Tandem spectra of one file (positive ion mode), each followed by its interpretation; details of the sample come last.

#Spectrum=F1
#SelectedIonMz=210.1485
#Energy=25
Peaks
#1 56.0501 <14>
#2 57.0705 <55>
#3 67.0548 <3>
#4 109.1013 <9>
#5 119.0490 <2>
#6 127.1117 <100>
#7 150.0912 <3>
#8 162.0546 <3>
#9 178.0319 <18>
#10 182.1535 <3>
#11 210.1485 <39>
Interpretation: Ion C12H20NO2+, likely [M+H]+ of C12H19NO2; structure open.
Possible structures (probability): CC=C1N=C(CCCCCCC)OC1=O as [M+H]+ (in silico) 0.10 | 2-(octanoylamino)but-2-enoic acid, CC=C(NC(=O)CCCCCCC)C(=O)O as [M+H-H2O]+ 0.04 | something else 0.86
Peak formulas, by exact mass: 56.0501 C3H6N+ (loss of C9H14O2) | 57.0705 C4H9+ (loss of C8H11NO2) | 109.1013 C8H13+ (loss of C4H7NO2) | 127.1117 C8H15O+ (loss of C4H5NO) | 210.1485 C12H20NO2+ (precursor)

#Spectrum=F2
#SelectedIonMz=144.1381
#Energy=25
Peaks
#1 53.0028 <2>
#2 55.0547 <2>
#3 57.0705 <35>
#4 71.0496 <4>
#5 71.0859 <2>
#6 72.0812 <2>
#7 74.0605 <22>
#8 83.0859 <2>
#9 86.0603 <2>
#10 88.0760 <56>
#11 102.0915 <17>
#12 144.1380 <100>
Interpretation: Ion formula probably C8H18NO+. This spectrum alone may not be enough to confirm it.
Possible structures for C8H17NO [M+H]+ (probability): Octanamide, CCCCCCCC(N)=O 0.35 | something else 0.65
Peak formulas, by exact mass: 55.0547 C4H7+ (loss of C4H11NO) | 57.0705 C4H9+ (loss of C4H9NO) | 71.0496 C4H7O+ (loss of C4H11N) | 74.0605 C3H8NO+ (loss of C5H10) | 88.0760 C4H10NO+ (loss of C4H8) | 102.0915 C5H12NO+ (loss of C3H6) | 144.1380 C8H18NO+ (precursor)

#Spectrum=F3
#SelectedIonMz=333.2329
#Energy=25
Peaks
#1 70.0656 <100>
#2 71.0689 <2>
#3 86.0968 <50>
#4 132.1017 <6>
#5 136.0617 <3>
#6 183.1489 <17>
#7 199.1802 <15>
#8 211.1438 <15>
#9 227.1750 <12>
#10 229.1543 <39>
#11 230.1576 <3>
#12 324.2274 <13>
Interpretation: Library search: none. No confident formula. Fragments with one fitting formula: 132.1017 C6H14NO2+, 86.0968 C5H12N+.

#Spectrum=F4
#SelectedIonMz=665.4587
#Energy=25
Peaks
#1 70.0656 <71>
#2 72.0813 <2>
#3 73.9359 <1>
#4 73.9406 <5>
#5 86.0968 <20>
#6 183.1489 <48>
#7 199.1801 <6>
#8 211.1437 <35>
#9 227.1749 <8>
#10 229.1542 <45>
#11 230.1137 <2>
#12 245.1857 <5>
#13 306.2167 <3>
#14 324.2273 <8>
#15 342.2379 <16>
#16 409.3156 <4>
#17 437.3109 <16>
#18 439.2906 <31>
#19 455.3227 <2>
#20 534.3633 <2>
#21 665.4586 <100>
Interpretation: Ion C34H61N6O7+, likely [M+H]+ of C34H60N6O7; structure open. Likely class: Carboxylic acids and derivatives.
Peak formulas, by exact mass: 70.0656 C4H8N+ | 86.0968 C5H12N+ | 183.1489 C10H19N2O+ | 199.1801 C11H23N2O+ | 211.1437 C11H19N2O2+ | 227.1749 C12H23N2O2+ | 229.1542 C11H21N2O3+ | 245.1857 C12H25N2O3+ | 324.2273 C17H30N3O3+ | 342.2379 C17H32N3O4+ | 409.3156 C21H45O7+ | 437.3109 C23H41N4O4+ | 439.2906 C22H39N4O5+ | 665.4586 C34H61N6O7+ (precursor)

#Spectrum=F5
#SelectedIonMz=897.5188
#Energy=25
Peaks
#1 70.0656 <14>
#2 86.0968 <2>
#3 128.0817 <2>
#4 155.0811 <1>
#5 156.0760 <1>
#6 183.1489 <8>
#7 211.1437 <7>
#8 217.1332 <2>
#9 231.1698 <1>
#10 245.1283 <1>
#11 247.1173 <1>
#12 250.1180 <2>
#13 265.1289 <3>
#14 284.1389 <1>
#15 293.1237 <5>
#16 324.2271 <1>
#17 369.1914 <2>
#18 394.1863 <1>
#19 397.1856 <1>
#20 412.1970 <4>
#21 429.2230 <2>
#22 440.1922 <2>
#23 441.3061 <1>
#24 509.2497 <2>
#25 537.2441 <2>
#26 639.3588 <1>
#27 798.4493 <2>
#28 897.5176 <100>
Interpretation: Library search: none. No confident formula. Fragments with one fitting formula: 155.0811 C7H11N2O2+, 128.0817 C5H10N3O+, 86.0968 C5H12N+.

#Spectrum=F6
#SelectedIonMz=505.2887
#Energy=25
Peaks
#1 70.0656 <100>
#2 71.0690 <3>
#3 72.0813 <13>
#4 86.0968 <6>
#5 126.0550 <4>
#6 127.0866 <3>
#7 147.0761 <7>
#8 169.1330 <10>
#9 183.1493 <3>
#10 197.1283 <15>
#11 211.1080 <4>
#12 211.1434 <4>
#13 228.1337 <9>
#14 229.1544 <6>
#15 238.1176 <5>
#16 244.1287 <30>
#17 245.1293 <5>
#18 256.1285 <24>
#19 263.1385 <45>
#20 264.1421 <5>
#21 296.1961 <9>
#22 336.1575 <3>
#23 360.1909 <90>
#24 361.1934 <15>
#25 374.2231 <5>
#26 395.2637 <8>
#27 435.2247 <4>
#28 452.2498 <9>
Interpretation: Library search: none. No confident formula. Fragments with one fitting formula: 169.1330 C9H17N2O+, 147.0761 C5H11N2O3+, 86.0968 C5H12N+.

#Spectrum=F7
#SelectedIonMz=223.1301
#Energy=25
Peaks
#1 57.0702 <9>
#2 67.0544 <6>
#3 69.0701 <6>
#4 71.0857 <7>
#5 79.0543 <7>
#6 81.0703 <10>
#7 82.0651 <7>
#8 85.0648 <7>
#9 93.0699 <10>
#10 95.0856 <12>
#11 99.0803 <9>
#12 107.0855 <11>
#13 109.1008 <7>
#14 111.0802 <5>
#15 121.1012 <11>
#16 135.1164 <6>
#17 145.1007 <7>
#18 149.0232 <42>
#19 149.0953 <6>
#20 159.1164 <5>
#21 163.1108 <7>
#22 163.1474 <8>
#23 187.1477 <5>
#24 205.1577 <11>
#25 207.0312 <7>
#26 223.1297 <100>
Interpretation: Ion C11H20NaO3+, likely [M+Na]+ of C11H20O3; structure open. This ion alone may not settle the call.
Peak formulas, by exact mass: 57.0702 C4H9+ (loss of C7H11NaO3) | 67.0544 C5H7+ (loss of C6H13NaO3) | 69.0701 C5H9+ (loss of C6H11NaO3) | 71.0857 C5H11+ (loss of C6H9NaO3) | 79.0543 C6H7+ (loss of C5H13NaO3) | 81.0703 C6H9+ (loss of C5H11NaO3) | 85.0648 C5H9O+ (loss of C6H11NaO2) | 93.0699 C7H9+ (loss of C4H11NaO3) | 95.0856 C7H11+ (loss of C4H9NaO3) | 99.0803 C6H11O+ (loss of C5H9NaO2) | 107.0855 C8H11+ (loss of C3H9NaO3) | 109.1008 C8H13+ (loss of C3H7NaO3) | 111.0802 C7H11O+ (loss of C4H9NaO2) | 121.1012 C9H13+ (loss of C2H7NaO3) | 135.1164 C10H15+ (loss of CH5NaO3) | 145.1007 C11H13+ (loss of H7NaO3) | 149.0953 C10H13O+ (loss of CH7NaO2) | 163.1108 C11H15O+ (loss of H5NaO2) | 223.1297 C11H20NaO3+ (precursor)

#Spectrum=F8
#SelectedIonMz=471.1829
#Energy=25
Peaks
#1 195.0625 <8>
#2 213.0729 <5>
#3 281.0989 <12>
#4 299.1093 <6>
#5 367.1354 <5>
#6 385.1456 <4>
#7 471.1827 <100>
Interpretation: Likely CC(O)CC(=O)OC(C)CC(=O)OC(C)CC(=O)OC(C)CC(=O)OC(C)CC(=O)O (C20H32O11, [M+Na]+). Likely class: Carboxylic acids and derivatives.
Possible structures for C20H32O11 [M+Na]+ (probability): CC(O)CC(=O)OC(C)CC(=O)OC(C)CC(=O)OC(C)CC(=O)OC(C)CC(=O)O 0.78 | something else 0.22
Peak formulas, by exact mass: 195.0625 C8H12NaO4+ | 213.0729 C8H14NaO5+ | 281.0989 C12H18NaO6+ (loss of C8H14O5) | 299.1093 C12H20NaO7+ (loss of C8H12O4) | 367.1354 C16H24NaO8+ (loss of C4H8O3) | 385.1456 C16H26NaO9+ (loss of C4H6O2) | 471.1827 C20H32NaO11+ (precursor)

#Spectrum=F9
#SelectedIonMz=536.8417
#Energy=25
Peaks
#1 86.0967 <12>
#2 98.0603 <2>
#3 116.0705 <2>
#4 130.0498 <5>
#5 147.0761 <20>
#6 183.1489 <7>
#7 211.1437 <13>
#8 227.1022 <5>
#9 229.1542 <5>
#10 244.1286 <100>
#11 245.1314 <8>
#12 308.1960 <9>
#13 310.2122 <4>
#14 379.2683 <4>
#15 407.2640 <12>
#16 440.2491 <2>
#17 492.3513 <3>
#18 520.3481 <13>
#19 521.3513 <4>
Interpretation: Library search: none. No confident formula. Fragments with one fitting formula: 147.0761 C5H11N2O3+, 130.0498 C5H8NO3+, 86.0967 C5H12N+.

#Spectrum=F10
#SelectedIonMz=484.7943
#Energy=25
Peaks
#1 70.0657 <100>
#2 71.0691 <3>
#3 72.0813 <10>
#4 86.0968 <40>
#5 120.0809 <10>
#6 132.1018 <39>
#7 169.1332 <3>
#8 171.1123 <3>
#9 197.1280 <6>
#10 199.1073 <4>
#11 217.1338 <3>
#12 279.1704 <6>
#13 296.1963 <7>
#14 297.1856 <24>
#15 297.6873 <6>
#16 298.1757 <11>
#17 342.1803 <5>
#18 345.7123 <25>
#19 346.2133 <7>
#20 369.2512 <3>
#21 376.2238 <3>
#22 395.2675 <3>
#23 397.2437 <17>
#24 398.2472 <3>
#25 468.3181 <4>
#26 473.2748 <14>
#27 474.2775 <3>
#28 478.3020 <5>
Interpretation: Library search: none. No confident formula. Fragments with one fitting formula: 132.1018 C6H14NO2+, 120.0809 C8H10N+, 86.0968 C5H12N+.

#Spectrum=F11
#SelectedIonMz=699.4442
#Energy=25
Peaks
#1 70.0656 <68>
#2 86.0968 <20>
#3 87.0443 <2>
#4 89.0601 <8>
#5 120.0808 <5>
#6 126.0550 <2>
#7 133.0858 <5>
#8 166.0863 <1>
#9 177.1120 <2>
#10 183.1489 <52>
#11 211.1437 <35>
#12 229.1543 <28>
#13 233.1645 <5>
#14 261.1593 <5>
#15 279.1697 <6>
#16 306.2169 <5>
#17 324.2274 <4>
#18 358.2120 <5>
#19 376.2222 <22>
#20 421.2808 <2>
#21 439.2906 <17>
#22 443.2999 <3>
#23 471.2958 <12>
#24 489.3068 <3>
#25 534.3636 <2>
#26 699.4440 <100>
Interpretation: Ion C37H59N6O7+, likely [M+H]+ of C37H58N6O7; structure open.
Peak formulas, by exact mass: 70.0656 C4H8N+ | 86.0968 C5H12N+ | 120.0808 C8H10N+ | 183.1489 C10H19N2O+ | 211.1437 C11H19N2O2+ | 229.1543 C11H21N2O3+ | 233.1645 C14H21N2O+ | 261.1593 C15H21N2O2+ | 279.1697 C15H23N2O3+ | 306.2169 C17H28N3O2+ | 324.2274 C17H30N3O3+ | 358.2120 C20H28N3O3+ | 376.2222 C20H30N3O4+ | 439.2906 C22H39N4O5+ | 443.2999 C24H43O7+ | 471.2958 C26H39N4O4+ | 489.3068 C26H41N4O5+ | 699.4440 C37H59N6O7+ (precursor)

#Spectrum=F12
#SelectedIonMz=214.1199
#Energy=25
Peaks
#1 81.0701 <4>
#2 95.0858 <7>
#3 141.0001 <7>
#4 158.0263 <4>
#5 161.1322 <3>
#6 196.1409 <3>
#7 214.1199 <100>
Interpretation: Ion formula C12H17NNaO+; adduct and structure open. Likely class: Benzene and substituted derivatives. This ion alone may not settle the call.
Peak formulas, by exact mass: 81.0701 C6H9+ (loss of C6H8NNaO) | 95.0858 C7H11+ (loss of C5H6NNaO) | 161.1322 C12H17+ (loss of NNaO) | 214.1199 C12H17NNaO+ (precursor)

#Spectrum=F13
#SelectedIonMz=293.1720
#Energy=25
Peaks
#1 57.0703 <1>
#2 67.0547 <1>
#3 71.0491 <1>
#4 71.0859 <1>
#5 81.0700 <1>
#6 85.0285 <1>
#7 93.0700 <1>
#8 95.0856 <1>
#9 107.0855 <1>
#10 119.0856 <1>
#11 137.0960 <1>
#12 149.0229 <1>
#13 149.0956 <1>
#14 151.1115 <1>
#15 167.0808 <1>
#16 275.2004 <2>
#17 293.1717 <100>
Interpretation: Ion formula probably C15H26NaO4+. This spectrum alone may not be enough to confirm it.
Peak formulas, by exact mass: 57.0703 C4H9+ | 67.0547 C5H7+ | 71.0491 C4H7O+ | 71.0859 C5H11+ | 81.0700 C6H9+ | 85.0285 C4H5O2+ | 93.0700 C7H9+ | 95.0856 C7H11+ (loss of C8H15NaO4) | 107.0855 C8H11+ (loss of C7H15NaO4) | 119.0856 C9H11+ (loss of C6H15NaO4) | 137.0960 C9H13O+ (loss of C6H13NaO3) | 149.0956 C10H13O+ (loss of C5H13NaO3) | 151.1115 C10H15O+ (loss of C5H11NaO3) | 293.1717 C15H26NaO4+ (precursor)

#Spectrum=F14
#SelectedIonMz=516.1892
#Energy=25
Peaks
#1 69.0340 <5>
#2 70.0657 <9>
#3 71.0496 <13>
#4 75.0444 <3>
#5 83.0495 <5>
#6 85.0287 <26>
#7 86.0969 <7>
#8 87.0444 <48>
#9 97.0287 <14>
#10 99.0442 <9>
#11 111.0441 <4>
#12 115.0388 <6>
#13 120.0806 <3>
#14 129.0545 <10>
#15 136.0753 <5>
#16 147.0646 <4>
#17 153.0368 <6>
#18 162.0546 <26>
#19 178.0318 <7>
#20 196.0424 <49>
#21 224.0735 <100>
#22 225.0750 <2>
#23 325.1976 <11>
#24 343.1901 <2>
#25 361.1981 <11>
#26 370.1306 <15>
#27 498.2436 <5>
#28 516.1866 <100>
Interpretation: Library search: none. Tentative formulas, best first: C23H34NO10S+ (score 0.31, explains 79%). Fragments with one fitting formula: 129.0545 C6H9O3+, 115.0388 C5H7O3+, 99.0442 C5H7O2+, 97.0287 C5H5O2+, 87.0444 C4H7O2+, 86.0969 C5H12N+, 85.0287 C4H5O2+.

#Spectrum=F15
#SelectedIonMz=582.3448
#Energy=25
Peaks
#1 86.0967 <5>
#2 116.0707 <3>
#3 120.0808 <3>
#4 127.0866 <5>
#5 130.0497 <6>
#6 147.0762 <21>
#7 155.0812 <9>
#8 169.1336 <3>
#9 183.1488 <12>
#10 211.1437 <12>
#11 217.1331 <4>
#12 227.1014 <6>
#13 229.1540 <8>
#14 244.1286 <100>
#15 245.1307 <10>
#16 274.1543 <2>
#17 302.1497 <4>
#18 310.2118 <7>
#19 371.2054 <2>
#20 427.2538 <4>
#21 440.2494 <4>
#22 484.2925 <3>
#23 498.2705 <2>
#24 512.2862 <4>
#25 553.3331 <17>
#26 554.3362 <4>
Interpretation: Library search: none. No confident formula. Fragments with one fitting formula: 155.0812 C7H11N2O2+, 147.0762 C5H11N2O3+, 130.0497 C5H8NO3+, 127.0866 C6H11N2O+, 86.0967 C5H12N+.

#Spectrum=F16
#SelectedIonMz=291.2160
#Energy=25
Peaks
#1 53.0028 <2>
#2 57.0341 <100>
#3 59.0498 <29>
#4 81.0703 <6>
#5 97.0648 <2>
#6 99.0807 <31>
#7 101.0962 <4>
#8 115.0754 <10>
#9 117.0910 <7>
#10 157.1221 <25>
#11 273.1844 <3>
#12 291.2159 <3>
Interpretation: Tentatively C=CCOCC(C)OCC(C)OCC(C)OCC(C)O or a related isomer (C15H30O5, [M+H]+).
Possible structures for C15H30O5 [M+H]+ (probability): C=CCOCC(C)OCC(C)OCC(C)OCC(C)O 0.40 | 2-[2-[2-(2-prop-2-enoxypropoxy)propoxy]propoxy]propan-1-ol, C=CCOC(C)COC(C)COC(C)COC(C)CO 0.18 | something else 0.42
Peak formulas, by exact mass: 57.0341 C3H5O+ | 59.0498 C3H7O+ | 81.0703 C6H9+ | 99.0807 C6H11O+ (loss of C9H20O4) | 101.0962 C6H13O+ (loss of C9H18O4) | 115.0754 C6H11O2+ (loss of C9H20O3) | 117.0910 C6H13O2+ (loss of C9H18O3) | 157.1221 C9H17O2+ (loss of C6H14O3) | 291.2159 C15H31O5+ (precursor)

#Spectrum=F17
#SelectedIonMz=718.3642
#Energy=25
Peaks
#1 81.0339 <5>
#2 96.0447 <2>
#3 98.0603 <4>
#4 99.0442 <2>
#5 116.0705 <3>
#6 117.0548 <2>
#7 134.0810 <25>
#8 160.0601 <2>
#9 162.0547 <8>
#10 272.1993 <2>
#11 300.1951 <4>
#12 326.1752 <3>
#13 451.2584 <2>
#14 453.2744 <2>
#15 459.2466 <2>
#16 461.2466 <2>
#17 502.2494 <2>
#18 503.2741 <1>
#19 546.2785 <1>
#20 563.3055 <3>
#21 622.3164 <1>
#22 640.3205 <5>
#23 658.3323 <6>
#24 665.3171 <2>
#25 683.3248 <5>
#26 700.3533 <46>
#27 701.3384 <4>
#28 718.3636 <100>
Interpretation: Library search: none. No confident formula. Mass differences fit H2O to 700.3533. Fragments with one fitting formula: 134.0810 C5H12NO3+, 116.0705 C5H10NO2+, 98.0603 C5H8NO+, 81.0339 C5H5O+.

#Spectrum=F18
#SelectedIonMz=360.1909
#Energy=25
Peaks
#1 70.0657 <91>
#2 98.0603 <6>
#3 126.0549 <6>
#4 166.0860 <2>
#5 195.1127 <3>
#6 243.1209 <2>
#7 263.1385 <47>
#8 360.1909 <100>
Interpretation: Tentatively Pro-Pro-Phe, O=C(O)C(Cc1ccccc1)NC(=O)C1CCCN1C(=O)C1CCCN1 or a related isomer (C19H25N3O4, [M+H]+). Likely class: Polypeptides.
Possible structures for C19H25N3O4 [M+H]+ (probability): Pro-Pro-Phe, O=C(O)C(Cc1ccccc1)NC(=O)C1CCCN1C(=O)C1CCCN1 0.56 | Pro-Phe-Pro, O=C(NC(Cc1ccccc1)C(=O)N1CCCC1C(=O)O)C1CCCN1 0.04 | something else 0.40
Peak formulas, by exact mass: 70.0657 C4H8N+ | 98.0603 C5H8NO+ | 126.0549 C6H8NO2+ | 263.1385 C14H19N2O3+ (loss of C5H7NO) | 360.1909 C19H26N3O4+ (precursor)

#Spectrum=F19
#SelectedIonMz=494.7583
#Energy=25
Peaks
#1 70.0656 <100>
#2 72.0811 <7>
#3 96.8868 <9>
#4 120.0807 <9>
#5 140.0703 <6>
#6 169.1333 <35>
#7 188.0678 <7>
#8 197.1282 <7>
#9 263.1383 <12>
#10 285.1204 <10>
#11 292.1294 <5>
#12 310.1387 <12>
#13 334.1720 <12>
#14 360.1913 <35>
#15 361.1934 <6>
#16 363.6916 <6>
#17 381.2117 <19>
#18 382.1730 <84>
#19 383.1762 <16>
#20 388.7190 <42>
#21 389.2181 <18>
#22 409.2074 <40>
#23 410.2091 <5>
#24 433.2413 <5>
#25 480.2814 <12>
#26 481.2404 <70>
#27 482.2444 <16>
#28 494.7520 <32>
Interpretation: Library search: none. No confident formula. Fragments with one fitting formula: 169.1333 C9H17N2O+, 140.0703 C7H10NO2+, 120.0807 C8H10N+, 72.0811 C4H10N+.
